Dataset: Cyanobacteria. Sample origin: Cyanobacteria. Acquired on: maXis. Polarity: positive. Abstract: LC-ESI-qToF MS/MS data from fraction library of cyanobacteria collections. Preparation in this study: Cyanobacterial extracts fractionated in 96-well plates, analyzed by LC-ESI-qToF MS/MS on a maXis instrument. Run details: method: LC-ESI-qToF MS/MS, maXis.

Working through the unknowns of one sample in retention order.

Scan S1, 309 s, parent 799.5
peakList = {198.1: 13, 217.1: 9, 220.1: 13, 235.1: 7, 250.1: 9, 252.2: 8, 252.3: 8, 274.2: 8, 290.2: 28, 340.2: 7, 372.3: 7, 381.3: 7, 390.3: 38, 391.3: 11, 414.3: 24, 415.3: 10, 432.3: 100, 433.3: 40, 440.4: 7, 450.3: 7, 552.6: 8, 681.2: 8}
Tentative composition C42H75N2O12+. This ion alone may not settle the call.

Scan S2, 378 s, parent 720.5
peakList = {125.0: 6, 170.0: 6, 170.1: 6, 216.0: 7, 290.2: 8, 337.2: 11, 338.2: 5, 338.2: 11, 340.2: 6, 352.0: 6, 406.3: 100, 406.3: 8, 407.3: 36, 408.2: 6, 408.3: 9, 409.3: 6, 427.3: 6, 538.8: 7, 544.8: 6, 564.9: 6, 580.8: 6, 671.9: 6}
Tentative composition C38H66N5O8+. This ion alone may not settle the call.

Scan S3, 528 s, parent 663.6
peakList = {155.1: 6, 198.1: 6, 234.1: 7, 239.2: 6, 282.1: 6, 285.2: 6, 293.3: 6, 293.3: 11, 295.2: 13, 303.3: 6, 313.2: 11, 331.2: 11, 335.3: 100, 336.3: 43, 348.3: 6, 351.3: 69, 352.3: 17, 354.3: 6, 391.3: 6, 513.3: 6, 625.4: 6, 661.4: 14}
Tentative composition C44H75N2O2+. This ion alone may not settle the call.
